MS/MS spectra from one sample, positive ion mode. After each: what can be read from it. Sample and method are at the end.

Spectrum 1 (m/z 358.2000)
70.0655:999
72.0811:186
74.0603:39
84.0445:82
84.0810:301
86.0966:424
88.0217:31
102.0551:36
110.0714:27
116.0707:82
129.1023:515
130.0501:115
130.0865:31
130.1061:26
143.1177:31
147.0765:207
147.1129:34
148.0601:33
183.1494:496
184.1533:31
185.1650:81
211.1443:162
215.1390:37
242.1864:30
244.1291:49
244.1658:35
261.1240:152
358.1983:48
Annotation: Tentative composition C16H28N3O6+. Eluted at 0.5 min.
Annotated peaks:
  358.1983: C16H28N3O6+ precursor
  261.1240: C14H17N2O3+ (loss of C2H11NO3)
  244.1291: C10H18N3O4+
  211.1443: C11H19N2O2+
  185.1650: C10H21N2O+
  183.1494: C10H19N2O+
  147.0765: C5H11N2O3+
  130.0501: C5H8NO3+
  116.0707: C5H10NO2+
  86.0966: C5H12N+
  84.0810: C5H10N+
  84.0445: C4H6NO+
  72.0811: C4H10N+
  70.0655: C4H8N+

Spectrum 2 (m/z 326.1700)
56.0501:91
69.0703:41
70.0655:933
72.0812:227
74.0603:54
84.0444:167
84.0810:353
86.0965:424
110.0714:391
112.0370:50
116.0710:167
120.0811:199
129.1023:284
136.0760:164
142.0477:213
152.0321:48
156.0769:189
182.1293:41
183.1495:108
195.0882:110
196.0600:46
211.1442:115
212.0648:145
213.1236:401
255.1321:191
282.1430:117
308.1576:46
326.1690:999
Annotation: C13H25N3NaO5+; most likely C13H25N3O5 as [M+Na]+. No structure assigned. Eluted at 0.6 min.
Annotated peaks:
  326.1690: C13H25N3NaO5+ precursor
  308.1576: C13H23N3NaO4+ (loss of H2O)
  282.1430: C11H21N3NaO4+ (loss of C2H4O)
  255.1321: C10H20N2NaO4+ (loss of C3H5NO)
  213.1236: C10H17N2O3+
  212.0648: C6H11N3NaO4+
  211.1442: C11H19N2O2+
  195.0882: C10H13NO3+•
  183.1495: C10H19N2O+
  182.1293: C9H16N3O+
  156.0769: C6H10N3O2+
  152.0321: C5H7NNaO3+
  142.0477: C4H9NNaO3+
  136.0760: C8H10NO+
  120.0811: C8H10N+
  116.0710: C5H10NO2+
  112.0370: C3H7NNaO2+
  110.0714: C5H8N3+
  86.0965: C5H12N+
  84.0810: C5H10N+
  84.0444: C4H6NO+
  74.0603: C3H8NO+
  72.0812: C4H10N+
  70.0655: C4H8N+
  69.0703: C5H9+
  56.0501: C3H6N+

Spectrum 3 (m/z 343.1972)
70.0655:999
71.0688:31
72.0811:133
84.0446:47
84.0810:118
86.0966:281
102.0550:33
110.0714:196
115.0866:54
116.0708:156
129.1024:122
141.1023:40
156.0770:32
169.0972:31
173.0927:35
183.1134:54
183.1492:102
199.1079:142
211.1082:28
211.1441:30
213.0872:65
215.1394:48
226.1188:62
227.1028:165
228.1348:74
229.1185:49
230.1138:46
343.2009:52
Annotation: [M+H]+ of C15H26N4O5; a weak lead is Leu-Asn-Pro, CC(C)CC(N)C(=O)NC(CC(N)=O)C(=O)N1CCCC1C(=O)O or something close to it. Eluted at 0.5 min.
Annotated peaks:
  343.2009: C15H27N4O5+ precursor
  230.1138: C9H16N3O4+
  229.1185: C10H17N2O4+
  228.1348: C10H18N3O3+
  227.1028: C10H15N2O4+
  226.1188: C10H16N3O3+
  215.1394: C10H19N2O3+
  213.0872: C9H13N2O4+
  199.1079: C9H15N2O3+
  183.1492: C10H19N2O+
  183.1134: C9H15N2O2+
  141.1023: C7H13N2O+
  116.0708: C5H10NO2+
  115.0866: C5H11N2O+
  110.0714: C5H8N3+
  86.0966: C5H12N+
  84.0810: C5H10N+
  84.0446: C4H6NO+
  72.0811: C4H10N+
  70.0655: C4H8N+
Possible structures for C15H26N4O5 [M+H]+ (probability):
  Leu-Asn-Pro, CC(C)CC(N)C(=O)NC(CC(N)=O)C(=O)N1CCCC1C(=O)O: 38%
  Ile-Asn-Pro, CCC(C)C(N)C(=O)NC(CC(N)=O)C(=O)N1CCCC1C(=O)O: 7%
  something else: 55%

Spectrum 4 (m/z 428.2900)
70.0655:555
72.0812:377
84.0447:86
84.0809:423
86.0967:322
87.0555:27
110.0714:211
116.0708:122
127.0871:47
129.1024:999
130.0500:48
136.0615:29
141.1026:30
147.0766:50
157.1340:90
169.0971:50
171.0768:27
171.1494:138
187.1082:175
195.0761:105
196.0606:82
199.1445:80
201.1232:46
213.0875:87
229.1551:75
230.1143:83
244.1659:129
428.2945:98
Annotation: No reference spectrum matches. Candidate ion formulas, none certain: C25H38N3O3+ 0.11. Small ions: 171.1494 C9H19N2O+, 169.0971 C8H13N2O2+, 157.1340 C8H17N2O+, 147.0766 C5H11N2O3+, 116.0708 C5H10NO2+, 110.0714 C5H8N3+, 86.0967 C5H12N+, 84.0809 C5H10N+, 84.0447 C4H6NO+, 72.0812 C4H10N+, 70.0655 C4H8N+. Eluted at 0.5 min.

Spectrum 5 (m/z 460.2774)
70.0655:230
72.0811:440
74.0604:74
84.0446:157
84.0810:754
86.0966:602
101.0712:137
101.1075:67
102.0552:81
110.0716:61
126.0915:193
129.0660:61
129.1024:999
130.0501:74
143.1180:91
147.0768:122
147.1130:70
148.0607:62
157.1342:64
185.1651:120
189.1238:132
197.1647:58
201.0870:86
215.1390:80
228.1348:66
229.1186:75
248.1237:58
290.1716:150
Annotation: Tentative composition C20H38N5O7+. A better scan would help confirm this. Eluted at 0.5 min.
Annotated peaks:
  290.1716: C12H24N3O5+
  248.1237: C9H18N3O5+
  229.1186: C10H17N2O4+
  228.1348: C10H18N3O3+
  215.1390: C10H19N2O3+
  201.0870: C8H13N2O4+
  197.1647: C11H21N2O+
  189.1238: C8H17N2O3+
  185.1651: C10H21N2O+
  157.1342: C8H17N2O+
  148.0607: C5H10NO4+
  147.1130: C6H15N2O2+
  147.0768: C5H11N2O3+
  143.1180: C7H15N2O+
  130.0501: C5H8NO3+
  129.0660: C5H9N2O2+
  126.0915: C7H12NO+
  110.0716: C5H8N3+
  102.0552: C4H8NO2+
  101.1075: C5H13N2+
  101.0712: C4H9N2O+
  86.0966: C5H12N+
  84.0810: C5H10N+
  84.0446: C4H6NO+
  74.0604: C3H8NO+
  72.0811: C4H10N+
  70.0655: C4H8N+

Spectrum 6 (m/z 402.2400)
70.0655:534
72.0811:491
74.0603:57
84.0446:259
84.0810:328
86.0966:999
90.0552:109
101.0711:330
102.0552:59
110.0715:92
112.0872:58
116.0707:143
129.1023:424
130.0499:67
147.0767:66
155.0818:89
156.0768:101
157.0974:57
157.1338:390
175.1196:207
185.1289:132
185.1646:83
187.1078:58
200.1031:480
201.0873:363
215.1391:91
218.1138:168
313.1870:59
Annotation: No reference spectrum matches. No confident formula. Small ions: 157.1338 C8H17N2O+, 157.0974 C7H13N2O2+, 156.0768 C6H10N3O2+, 155.0818 C7H11N2O2+, 147.0767 C5H11N2O3+, 130.0499 C5H8NO3+, 116.0707 C5H10NO2+, 112.0872 C5H10N3+, 110.0715 C5H8N3+, 102.0552 C4H8NO2+, 101.0711 C4H9N2O+, 90.0552 C3H8NO2+, 86.0966 C5H12N+, 84.0810 C5H10N+, 84.0446 C4H6NO+, 74.0603 C3H8NO+, 72.0811 C4H10N+, 70.0655 C4H8N+. Eluted at 0.6 min.

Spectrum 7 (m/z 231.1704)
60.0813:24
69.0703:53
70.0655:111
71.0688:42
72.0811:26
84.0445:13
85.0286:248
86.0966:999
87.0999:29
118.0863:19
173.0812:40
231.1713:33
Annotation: C11H23N2O3+; most likely C11H22N2O3 as [M+H]+. No structure assigned. Likely class: Carboxylic acids and derivatives. Eluted at 0.6 min.
Annotated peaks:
  231.1713: C11H23N2O3+ precursor
  86.0966: C5H12N+
  85.0286: C4H5O2+
  70.0655: C4H8N+
  69.0703: C5H9+
Possible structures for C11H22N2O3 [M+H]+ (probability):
  H-Ile-Val-OH, CCC(C)C(N)C(=O)NC(C(=O)O)C(C)C: 11%
  Leucylvaline, CC(C)CC(N)C(=O)NC(C(=O)O)C(C)C: 5%
  something else: 84%

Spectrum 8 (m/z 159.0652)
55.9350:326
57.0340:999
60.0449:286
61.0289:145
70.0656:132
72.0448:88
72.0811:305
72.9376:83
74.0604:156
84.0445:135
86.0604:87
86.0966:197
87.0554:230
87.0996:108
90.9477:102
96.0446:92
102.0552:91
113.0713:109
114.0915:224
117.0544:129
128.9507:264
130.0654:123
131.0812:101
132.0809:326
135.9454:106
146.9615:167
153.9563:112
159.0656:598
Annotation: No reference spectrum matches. No confident formula. Neutral losses: C2H2O to 117.0544. Small ions: 117.0544 C5H9O3+, 113.0713 C5H9N2O+, 102.0552 C4H8NO2+, 96.0446 C5H6NO+, 87.0554 C3H7N2O+, 86.0604 C4H8NO+, 84.0445 C4H6NO+, 61.0289 C2H5O2+, 57.0340 C3H5O+. Eluted at 0.5 min.

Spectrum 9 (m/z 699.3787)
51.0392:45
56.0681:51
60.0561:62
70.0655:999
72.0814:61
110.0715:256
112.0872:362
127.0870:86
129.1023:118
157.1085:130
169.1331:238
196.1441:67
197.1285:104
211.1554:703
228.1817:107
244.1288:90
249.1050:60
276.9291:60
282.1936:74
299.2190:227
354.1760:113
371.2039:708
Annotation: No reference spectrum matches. No confident formula. Small ions: 157.1085 C6H13N4O+, 127.0870 C6H11N2O+, 112.0872 C5H10N3+, 110.0715 C5H8N3+, 72.0814 C4H10N+, 70.0655 C4H8N+. Eluted at 0.5 min.

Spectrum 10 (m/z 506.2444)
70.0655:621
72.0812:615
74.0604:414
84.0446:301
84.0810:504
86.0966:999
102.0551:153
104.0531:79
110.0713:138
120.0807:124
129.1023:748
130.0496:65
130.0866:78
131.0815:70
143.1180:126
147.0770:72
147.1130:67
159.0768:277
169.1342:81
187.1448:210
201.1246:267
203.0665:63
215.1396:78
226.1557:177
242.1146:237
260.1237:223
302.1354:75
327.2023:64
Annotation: Tentative composition C20H36N5O10+. Eluted at 0.6 min.
Annotated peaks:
  302.1354: C12H20N3O6+
  260.1237: C10H18N3O5+
  242.1146: C10H16N3O4+
  226.1557: C11H20N3O2+
  215.1396: C10H19N2O3+
  203.0665: C7H11N2O5+
  201.1246: C9H17N2O3+
  187.1448: C9H19N2O2+
  169.1342: C9H17N2O+
  159.0768: C6H11N2O3+
  147.1130: C6H15N2O2+
  147.0770: C5H11N2O3+
  143.1180: C7H15N2O+
  131.0815: C5H11N2O2+
  130.0866: C6H12NO2+
  130.0496: C5H8NO3+
  120.0807: C8H10N+
  110.0713: C5H8N3+
  102.0551: C4H8NO2+
  86.0966: C5H12N+
  84.0810: C5H10N+
  84.0446: C4H6NO+
  74.0604: C3H8NO+
  72.0812: C4H10N+
  70.0655: C4H8N+

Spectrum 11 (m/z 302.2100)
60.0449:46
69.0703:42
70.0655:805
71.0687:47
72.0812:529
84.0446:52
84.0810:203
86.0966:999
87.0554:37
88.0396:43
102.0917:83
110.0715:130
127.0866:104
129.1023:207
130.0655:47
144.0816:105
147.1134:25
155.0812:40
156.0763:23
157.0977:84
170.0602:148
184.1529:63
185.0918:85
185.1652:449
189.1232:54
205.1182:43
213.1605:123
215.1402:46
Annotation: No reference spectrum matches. No confident formula. Small ions: 110.0715 C5H8N3+, 102.0917 C5H12NO+, 86.0966 C5H12N+, 84.0810 C5H10N+, 84.0446 C4H6NO+, 72.0812 C4H10N+, 70.0655 C4H8N+. Eluted at 0.6 min.

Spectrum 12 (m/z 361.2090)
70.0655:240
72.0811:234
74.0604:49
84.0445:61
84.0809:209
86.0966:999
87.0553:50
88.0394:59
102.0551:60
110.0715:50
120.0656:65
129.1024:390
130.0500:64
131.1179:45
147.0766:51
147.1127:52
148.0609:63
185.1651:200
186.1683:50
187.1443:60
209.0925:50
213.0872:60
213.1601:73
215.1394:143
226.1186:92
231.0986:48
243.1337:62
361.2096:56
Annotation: Tentative composition C15H29N4O6+. Eluted at 0.5 min.
Annotated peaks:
  361.2096: C15H29N4O6+ precursor
  243.1337: C11H19N2O4+
  231.0986: C9H15N2O5+
  226.1186: C10H16N3O3+
  215.1394: C10H19N2O3+
  213.1601: C11H21N2O2+
  213.0872: C9H13N2O4+
  187.1443: C9H19N2O2+
  185.1651: C10H21N2O+
  148.0609: C5H10NO4+
  147.1127: C6H15N2O2+
  147.0766: C5H11N2O3+
  131.1179: C6H15N2O+
  130.0500: C5H8NO3+
  120.0656: C4H10NO3+
  110.0715: C5H8N3+
  102.0551: C4H8NO2+
  88.0394: C3H6NO2+
  87.0553: C3H7N2O+
  86.0966: C5H12N+
  84.0809: C5H10N+
  84.0445: C4H6NO+
  74.0604: C3H8NO+
  72.0811: C4H10N+
  70.0655: C4H8N+

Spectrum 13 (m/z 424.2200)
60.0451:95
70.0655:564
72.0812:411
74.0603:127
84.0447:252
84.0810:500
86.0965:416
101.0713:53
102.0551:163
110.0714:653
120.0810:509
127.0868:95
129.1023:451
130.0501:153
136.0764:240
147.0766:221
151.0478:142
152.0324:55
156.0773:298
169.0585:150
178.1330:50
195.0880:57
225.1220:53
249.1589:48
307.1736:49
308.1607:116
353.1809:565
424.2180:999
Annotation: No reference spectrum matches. No confident formula. Small ions: 156.0773 C6H10N3O2+, 147.0766 C5H11N2O3+, 136.0764 C8H10NO+, 130.0501 C5H8NO3+, 127.0868 C6H11N2O+, 120.0810 C8H10N+, 110.0714 C5H8N3+, 102.0551 C4H8NO2+, 101.0713 C4H9N2O+, 86.0965 C5H12N+, 84.0810 C5H10N+, 84.0447 C4H6NO+, 74.0603 C3H8NO+, 72.0812 C4H10N+, 70.0655 C4H8N+, 60.0451 C2H6NO+. Eluted at 0.6 min.

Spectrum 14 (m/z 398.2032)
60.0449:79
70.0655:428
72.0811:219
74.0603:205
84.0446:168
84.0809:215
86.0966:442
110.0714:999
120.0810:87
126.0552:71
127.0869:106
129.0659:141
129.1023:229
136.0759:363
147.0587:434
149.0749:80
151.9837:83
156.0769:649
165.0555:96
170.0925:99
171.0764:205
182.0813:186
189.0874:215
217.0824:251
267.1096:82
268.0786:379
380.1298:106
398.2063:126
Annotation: [M+H]+ of C17H27N5O6; a weak lead is CC(C)CC(NC(=O)C(N)Cc1cnc[nH]1)C(=O)NC(CCC(=O)O)C(=O)O or something close to it. Eluted at 0.5 min.
Annotated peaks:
  398.2063: C17H28N5O6+ precursor
  267.1096: C11H15N4O4+
  217.0824: C8H13N2O5+
  189.0874: C7H13N2O4+
  182.0813: C9H12NO3+
  171.0764: C7H11N2O3+
  170.0925: C7H12N3O2+
  165.0555: C9H9O3+
  156.0769: C6H10N3O2+
  136.0759: C8H10NO+
  129.0659: C5H9N2O2+
  127.0869: C6H11N2O+
  126.0552: C6H8NO2+
  120.0810: C8H10N+
  110.0714: C5H8N3+
  86.0966: C5H12N+
  84.0809: C5H10N+
  84.0446: C4H6NO+
  74.0603: C3H8NO+
  72.0811: C4H10N+
  70.0655: C4H8N+
  60.0449: C2H6NO+

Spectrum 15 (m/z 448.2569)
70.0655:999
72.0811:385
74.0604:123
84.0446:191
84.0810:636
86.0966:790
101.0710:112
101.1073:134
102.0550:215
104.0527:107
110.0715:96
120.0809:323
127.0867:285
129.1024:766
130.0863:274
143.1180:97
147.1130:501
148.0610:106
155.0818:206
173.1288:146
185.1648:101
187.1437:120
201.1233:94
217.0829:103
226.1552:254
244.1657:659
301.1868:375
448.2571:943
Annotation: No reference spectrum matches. No confident formula. Small ions: 173.1288 C8H17N2O2+, 155.0818 C7H11N2O2+, 148.0610 C5H10NO4+, 147.1130 C6H15N2O2+, 143.1180 C7H15N2O+, 130.0863 C6H12NO2+, 127.0867 C6H11N2O+, 120.0809 C8H10N+, 110.0715 C5H8N3+, 102.0550 C4H8NO2+, 101.1073 C5H13N2+, 101.0710 C4H9N2O+, 86.0966 C5H12N+, 84.0810 C5H10N+, 84.0446 C4H6NO+, 74.0604 C3H8NO+, 72.0811 C4H10N+, 70.0655 C4H8N+. Eluted at 0.5 min.

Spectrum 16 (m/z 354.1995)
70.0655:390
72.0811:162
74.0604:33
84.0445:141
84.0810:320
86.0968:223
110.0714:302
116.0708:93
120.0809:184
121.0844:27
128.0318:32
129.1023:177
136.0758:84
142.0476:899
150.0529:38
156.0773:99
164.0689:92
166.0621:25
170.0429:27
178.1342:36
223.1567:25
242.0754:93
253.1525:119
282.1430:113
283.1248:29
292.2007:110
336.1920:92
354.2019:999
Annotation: C15H29N3NaO5+; most likely C15H29N3O5 as [M+Na]+. No structure assigned. Eluted at 0.6 min.
Annotated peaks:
  354.2019: C15H29N3NaO5+ precursor
  292.2007: C14H27N3NaO2+ (loss of CH2O3)
  282.1430: C11H21N3NaO4+ (loss of C4H8O)
  253.1525: C11H22N2NaO3+
  242.0754: C7H13N3NaO5+
  178.1342: C10H16N3+
  164.0689: C7H11NNaO2+
  156.0773: C6H10N3O2+
  150.0529: C6H9NNaO2+
  142.0476: C4H9NNaO3+
  136.0758: C8H10NO+
  120.0809: C8H10N+
  116.0708: C5H10NO2+
  110.0714: C5H8N3+
  86.0968: C5H12N+
  84.0810: C5H10N+
  84.0445: C4H6NO+
  72.0811: C4H10N+
  70.0655: C4H8N+

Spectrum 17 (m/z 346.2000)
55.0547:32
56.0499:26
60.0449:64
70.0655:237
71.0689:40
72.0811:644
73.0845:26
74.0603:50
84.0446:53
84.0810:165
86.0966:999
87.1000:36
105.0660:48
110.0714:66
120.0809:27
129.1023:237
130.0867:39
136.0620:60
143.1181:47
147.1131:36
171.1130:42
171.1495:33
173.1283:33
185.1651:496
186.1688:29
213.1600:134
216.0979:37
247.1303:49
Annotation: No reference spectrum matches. No confident formula. Small ions: 136.0620 C5H6N5+, 110.0714 C5H8N3+, 86.0966 C5H12N+, 84.0810 C5H10N+, 84.0446 C4H6NO+, 74.0603 C3H8NO+, 72.0811 C4H10N+, 70.0655 C4H8N+, 60.0449 C2H6NO+. Eluted at 0.6 min.

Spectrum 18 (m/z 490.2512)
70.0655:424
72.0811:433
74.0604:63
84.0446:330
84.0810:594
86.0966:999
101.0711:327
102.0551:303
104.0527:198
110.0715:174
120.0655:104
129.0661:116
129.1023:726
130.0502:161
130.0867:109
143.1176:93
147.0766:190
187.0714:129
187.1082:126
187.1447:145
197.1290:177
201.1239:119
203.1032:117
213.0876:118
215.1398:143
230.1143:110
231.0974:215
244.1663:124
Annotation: Tentative composition C20H36N5O9+. A better scan would help confirm this. Eluted at 0.6 min.
Annotated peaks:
  244.1663: C11H22N3O3+
  231.0974: C9H15N2O5+
  230.1143: C9H16N3O4+
  215.1398: C10H19N2O3+
  213.0876: C9H13N2O4+
  203.1032: C8H15N2O4+
  201.1239: C9H17N2O3+
  197.1290: C10H17N2O2+
  187.1447: C9H19N2O2+
  187.1082: C8H15N2O3+
  187.0714: C7H11N2O4+
  147.0766: C5H11N2O3+
  143.1176: C7H15N2O+
  130.0867: C6H12NO2+
  130.0502: C5H8NO3+
  129.0661: C5H9N2O2+
  120.0655: C4H10NO3+
  110.0715: C5H8N3+
  102.0551: C4H8NO2+
  101.0711: C4H9N2O+
  86.0966: C5H12N+
  84.0810: C5H10N+
  84.0446: C4H6NO+
  74.0604: C3H8NO+
  72.0811: C4H10N+
  70.0655: C4H8N+

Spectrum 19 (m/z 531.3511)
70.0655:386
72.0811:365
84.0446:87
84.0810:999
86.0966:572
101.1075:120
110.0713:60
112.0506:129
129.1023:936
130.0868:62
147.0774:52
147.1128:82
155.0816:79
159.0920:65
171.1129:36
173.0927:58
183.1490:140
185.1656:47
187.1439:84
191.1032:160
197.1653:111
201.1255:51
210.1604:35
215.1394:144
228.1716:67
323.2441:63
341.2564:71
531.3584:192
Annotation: C24H47N6O7+; most likely C24H46N6O7 as [M+H]+. No structure assigned. Likely class: Carboxylic acids and derivatives. Eluted at 0.6 min.
Annotated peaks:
  228.1716: C11H22N3O2+
  215.1394: C10H19N2O3+
  197.1653: C11H21N2O+
  187.1439: C9H19N2O2+
  185.1656: C10H21N2O+
  183.1490: C10H19N2O+
  173.0927: C7H13N2O3+
  159.0920: C10H11N2+
  155.0816: C7H11N2O2+
  147.1128: C6H15N2O2+
  147.0774: C5H11N2O3+
  130.0868: C6H12NO2+
  112.0506: C4H6N3O+
  110.0713: C5H8N3+
  101.1075: C5H13N2+
  86.0966: C5H12N+
  84.0810: C5H10N+
  84.0446: C4H6NO+
  72.0811: C4H10N+
  70.0655: C4H8N+

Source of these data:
Source: Mus musculus
MS platform: Q Exactive
Extract: methanol-water (1:1)
Method: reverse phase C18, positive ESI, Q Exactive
Material: duodenum
Dataset: ABX 3D Mouse Plates 1-16
Tags: 3DMouse
Accession: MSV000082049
